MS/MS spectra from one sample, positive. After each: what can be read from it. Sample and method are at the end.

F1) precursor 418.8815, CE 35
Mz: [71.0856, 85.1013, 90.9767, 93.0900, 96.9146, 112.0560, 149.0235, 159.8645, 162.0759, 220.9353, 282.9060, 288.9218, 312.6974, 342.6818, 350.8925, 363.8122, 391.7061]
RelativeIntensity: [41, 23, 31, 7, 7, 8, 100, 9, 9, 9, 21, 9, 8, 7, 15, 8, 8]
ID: By mass alone: 85.1013 C6H13+, 71.0856 C5H11+. The spectrum may be mixed. Observed at 331 s.

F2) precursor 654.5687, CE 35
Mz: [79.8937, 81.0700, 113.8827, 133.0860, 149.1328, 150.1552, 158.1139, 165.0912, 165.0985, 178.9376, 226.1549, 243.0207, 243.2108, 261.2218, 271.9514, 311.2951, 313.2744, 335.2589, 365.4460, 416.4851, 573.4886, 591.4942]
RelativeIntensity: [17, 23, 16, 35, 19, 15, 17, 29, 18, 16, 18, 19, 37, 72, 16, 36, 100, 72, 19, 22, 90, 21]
assignment: [null, "C6H9+", null, null, "C11H17+", null, null, "C10H13O2+", null, null, null, null, "C18H27+", "C18H29O+", null, "C20H39O2+", "C19H37O3+", "C21H35O3+", null, null, "C37H65O4+ (C2H11NO2 lost)", null]
ID: Likely formula C39H72O6 ([M+NH4]+, ion C39H76NO6+). A better scan would help confirm this. Observed at 332 s.

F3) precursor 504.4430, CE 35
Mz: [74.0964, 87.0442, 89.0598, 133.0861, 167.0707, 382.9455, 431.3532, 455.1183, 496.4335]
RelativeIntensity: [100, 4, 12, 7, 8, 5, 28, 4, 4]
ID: Ranked ion formulas (unconfirmed): C32H58NO3+ (score 0.68, explains 75%). If C32H58NO3+: assigned ions: 431.3532 C28H47O3+, 167.0707 C9H11O3+, 87.0442 C4H7O2+, 74.0964 C4H12N+. Observed at 332 s.

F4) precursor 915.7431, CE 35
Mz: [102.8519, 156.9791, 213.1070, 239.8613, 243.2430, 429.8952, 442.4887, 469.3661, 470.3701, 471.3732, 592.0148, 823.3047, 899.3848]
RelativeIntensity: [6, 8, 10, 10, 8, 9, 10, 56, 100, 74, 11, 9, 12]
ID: Tentative composition C58H100NaO6+. A better scan would help confirm this. Observed at 332 s.

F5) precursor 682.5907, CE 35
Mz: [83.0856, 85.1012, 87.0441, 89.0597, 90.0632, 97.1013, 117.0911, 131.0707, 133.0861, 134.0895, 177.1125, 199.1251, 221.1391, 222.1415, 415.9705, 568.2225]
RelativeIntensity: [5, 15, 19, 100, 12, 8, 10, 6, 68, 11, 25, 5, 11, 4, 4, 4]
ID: Tentative composition C41H78NO6+. The spectrum may be mixed. Observed at 332 s.

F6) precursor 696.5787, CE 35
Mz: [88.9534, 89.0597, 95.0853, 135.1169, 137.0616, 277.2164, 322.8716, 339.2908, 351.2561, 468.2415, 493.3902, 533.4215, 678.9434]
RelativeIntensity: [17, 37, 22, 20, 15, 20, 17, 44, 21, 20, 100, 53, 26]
assignment: [null, null, "C7H11+", "C10H15+", null, "C18H29O2+", null, "C21H39O3+", "C24H33NO+•", null, "C30H53O5+", null, null]
ID: Tentative composition C41H78NO7+. Observed at 332 s.

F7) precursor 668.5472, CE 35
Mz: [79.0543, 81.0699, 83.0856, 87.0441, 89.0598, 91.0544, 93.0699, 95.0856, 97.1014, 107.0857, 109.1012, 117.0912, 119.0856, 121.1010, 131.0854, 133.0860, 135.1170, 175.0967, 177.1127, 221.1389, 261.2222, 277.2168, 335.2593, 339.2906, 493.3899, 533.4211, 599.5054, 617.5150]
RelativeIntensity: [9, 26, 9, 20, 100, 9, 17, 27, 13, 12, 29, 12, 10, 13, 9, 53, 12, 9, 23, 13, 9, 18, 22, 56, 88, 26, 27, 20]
assignment: ["C6H7+", "C6H9+", "C6H11+", "C4H7O2+", null, "C7H7+", "C7H9+", "C7H11+", "C7H13+", "C8H11+", "C8H13+", "C6H13O2+", "C9H11+", "C9H13+", "C10H11+", null, "C10H15+", "C8H15O4+", null, null, "C18H29O+", "C18H29O2+", "C21H35O3+", "C21H39O3+", "C30H53O5+", null, null, null]
ID: Tentative composition C39H74NO7+. The spectrum may be mixed. Observed at 333 s.

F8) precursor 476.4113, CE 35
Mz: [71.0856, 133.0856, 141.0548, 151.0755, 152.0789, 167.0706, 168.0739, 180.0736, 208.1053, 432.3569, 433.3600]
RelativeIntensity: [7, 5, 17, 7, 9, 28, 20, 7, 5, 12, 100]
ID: By mass alone: 167.0706 C9H11O3+, 141.0548 C7H9O3+, 71.0856 C5H11+. Observed at 333 s.

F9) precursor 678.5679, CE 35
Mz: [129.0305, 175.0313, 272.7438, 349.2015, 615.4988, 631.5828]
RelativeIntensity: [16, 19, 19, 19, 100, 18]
assignment: [null, null, null, "C20H29O5+", "C39H67O5+ (C2H9NO lost)", null]
ID: Tentative composition C41H76NO6+. Observed at 333 s.

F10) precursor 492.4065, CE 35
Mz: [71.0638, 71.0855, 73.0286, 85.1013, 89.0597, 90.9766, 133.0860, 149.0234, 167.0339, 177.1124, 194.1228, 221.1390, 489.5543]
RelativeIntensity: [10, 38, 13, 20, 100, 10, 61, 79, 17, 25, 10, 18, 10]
assignment: [null, "C5H11+", "C3H5O2+", "C6H13+", null, null, null, "C8H5O3+", "C8H7O4+", null, null, null, null]
ID: Tentative composition C30H54NO4+. The spectrum may be mixed. Observed at 333 s.

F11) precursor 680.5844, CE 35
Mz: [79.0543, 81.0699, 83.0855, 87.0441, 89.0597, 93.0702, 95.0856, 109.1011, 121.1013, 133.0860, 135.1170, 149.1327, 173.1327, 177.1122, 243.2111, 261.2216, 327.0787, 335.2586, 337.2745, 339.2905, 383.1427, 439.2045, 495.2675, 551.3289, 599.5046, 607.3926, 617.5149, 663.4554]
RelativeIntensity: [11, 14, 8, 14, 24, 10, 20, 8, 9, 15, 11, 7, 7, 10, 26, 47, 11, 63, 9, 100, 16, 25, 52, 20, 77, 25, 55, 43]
assignment: ["C6H7+", "C6H9+", "C6H11+", "C4H7O2+", null, "C7H9+", "C7H11+", "C8H13+", "C9H13+", null, "C10H15+", "C11H17+", "C13H17+", null, "C18H27+", "C18H29O+", null, "C21H35O3+", "C21H37O3+", "C21H39O3+", null, null, null, null, "C39H67O4+ (C2H11NO2 lost)", null, "C39H69O5+ (C2H9NO lost)", null]
ID: Likely formula C41H74O6 ([M+NH4]+, ion C41H78NO6+). Observed at 334 s.

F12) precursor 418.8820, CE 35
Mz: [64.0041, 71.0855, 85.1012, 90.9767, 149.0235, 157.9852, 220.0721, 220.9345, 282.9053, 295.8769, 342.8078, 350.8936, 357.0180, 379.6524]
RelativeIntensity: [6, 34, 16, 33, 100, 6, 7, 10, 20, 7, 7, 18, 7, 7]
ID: By mass alone: 85.1012 C6H13+, 71.0855 C5H11+. The spectrum may be mixed. Observed at 334 s.

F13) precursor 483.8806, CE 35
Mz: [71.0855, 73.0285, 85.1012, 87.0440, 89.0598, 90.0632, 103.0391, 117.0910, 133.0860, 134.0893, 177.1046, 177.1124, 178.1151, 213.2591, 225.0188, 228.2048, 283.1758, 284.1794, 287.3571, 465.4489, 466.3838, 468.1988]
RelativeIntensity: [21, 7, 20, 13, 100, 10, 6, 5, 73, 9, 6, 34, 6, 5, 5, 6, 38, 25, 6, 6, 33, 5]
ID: By mass alone: 117.0910 C6H13O2+, 103.0391 C4H7O3+, 89.0598 C4H9O2+, 87.0440 C4H7O2+, 85.1012 C6H13+, 73.0285 C3H5O2+, 71.0855 C5H11+. The spectrum may be mixed. Observed at 334 s.

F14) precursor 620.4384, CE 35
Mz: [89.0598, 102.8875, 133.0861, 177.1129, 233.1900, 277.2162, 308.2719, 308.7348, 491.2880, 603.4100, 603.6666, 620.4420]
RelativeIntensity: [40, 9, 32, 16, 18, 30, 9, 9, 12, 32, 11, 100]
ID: Losses from the precursor: NH3 to 603.4100. By mass alone: 89.0598 C4H9O2+. Observed at 335 s.

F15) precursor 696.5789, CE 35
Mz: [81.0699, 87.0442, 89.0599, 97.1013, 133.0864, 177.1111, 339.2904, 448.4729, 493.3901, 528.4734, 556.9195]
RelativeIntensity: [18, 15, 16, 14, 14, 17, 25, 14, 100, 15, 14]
assignment: ["C6H9+", "C4H7O2+", null, "C7H13+", null, null, "C21H39O3+", null, "C30H53O5+", null, null]
ID: Tentative composition C41H78NO7+. Observed at 335 s.

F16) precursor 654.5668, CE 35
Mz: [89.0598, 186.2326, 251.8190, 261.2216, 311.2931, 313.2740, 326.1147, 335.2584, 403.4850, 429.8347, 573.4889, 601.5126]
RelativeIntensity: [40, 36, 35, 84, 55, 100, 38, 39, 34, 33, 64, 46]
assignment: [null, null, null, "C18H29O+", null, "C19H37O3+", null, "C21H35O3+", null, null, "C37H65O4+ (C2H11NO2 lost)", null]
ID: Likely formula C39H72O6 ([M+NH4]+, ion C39H76NO6+). A better scan would help confirm this. Observed at 336 s.

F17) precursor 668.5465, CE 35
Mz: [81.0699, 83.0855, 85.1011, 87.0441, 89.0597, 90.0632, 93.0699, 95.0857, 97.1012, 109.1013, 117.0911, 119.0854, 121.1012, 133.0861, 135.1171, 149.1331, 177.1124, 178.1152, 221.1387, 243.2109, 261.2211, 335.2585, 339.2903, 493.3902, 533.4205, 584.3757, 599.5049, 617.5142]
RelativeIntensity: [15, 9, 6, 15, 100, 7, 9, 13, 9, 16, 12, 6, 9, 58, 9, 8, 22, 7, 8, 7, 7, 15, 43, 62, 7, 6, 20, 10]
assignment: ["C6H9+", "C6H11+", "C6H13+", "C4H7O2+", null, null, "C7H9+", "C7H11+", "C7H13+", "C8H13+", "C6H13O2+", "C9H11+", "C9H13+", null, "C10H15+", "C11H17+", null, null, null, "C18H27+", "C18H29O+", "C21H35O3+", "C21H39O3+", "C30H53O5+", null, null, null, null]
ID: Likely formula C39H70O7 ([M+NH4]+, ion C39H74NO7+). The spectrum may be mixed. Observed at 336 s.

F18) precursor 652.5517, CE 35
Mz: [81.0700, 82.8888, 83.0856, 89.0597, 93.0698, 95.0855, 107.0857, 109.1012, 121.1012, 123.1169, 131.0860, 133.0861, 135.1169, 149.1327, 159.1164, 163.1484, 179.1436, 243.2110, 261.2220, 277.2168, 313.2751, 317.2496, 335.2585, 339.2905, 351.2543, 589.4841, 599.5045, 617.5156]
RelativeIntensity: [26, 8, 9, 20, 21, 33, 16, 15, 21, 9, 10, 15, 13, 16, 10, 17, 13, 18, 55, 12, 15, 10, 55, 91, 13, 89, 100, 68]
assignment: ["C6H9+", null, "C6H11+", null, "C7H9+", "C7H11+", "C8H11+", "C8H13+", "C9H13+", "C9H15+", "C10H11+", null, "C10H15+", "C11H17+", "C12H15+", "C12H19+", "C12H19O+", "C18H27+", "C18H29O+", "C18H29O2+", "C19H37O3+", null, "C21H35O3+", "C21H39O3+", "C21H35O4+", "C37H65O5+ (C2H9NO lost)", "C39H67O4+ (2 H2O + NH3 lost)", "C39H69O5+ (H2O + NH3 lost)"]
ID: Tentative composition C39H74NO6+. Observed at 336 s.

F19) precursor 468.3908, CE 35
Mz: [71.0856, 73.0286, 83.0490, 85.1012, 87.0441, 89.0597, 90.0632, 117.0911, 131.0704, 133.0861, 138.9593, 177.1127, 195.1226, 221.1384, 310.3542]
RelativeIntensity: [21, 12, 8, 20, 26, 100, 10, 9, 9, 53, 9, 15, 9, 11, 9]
assignment: ["C5H11+", "C3H5O2+", "C5H7O+", "C6H13+", "C4H7O2+", null, null, "C6H13O2+", "C6H11O3+", null, null, null, "C8H19O5+", null, null]
ID: Likely formula C24H50O7 ([M+NH4]+, ion C24H54NO7+). Class: Organooxygen compounds. A better scan would help confirm this. Observed at 336 s.
Possible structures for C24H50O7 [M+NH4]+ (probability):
Hexaethylene glycol monododecyl ether, CCCCCCCCCCCCOCCOCCOCCOCCOCCOCCO: 0.10
CCCCCCCCCCC(C)OCCOCCOCCOCCOCCOCCO (in silico): 0.07
CC(C)CC(C)CC(CC(C)C)OCCOCCOCCOCCOCCOCCO: 0.03
none of these: 0.80

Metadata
Sample origin: Homo sapiens
Instrument: Obitrap ID-X Tribrid
Run details: decomposition stage: Fresh; method: reversed-phase C18, positive ESI, lipidomics; time: 2-10 days (fresh, pre-placement); clinical group: deceased body donor; material: tibial bone
Project: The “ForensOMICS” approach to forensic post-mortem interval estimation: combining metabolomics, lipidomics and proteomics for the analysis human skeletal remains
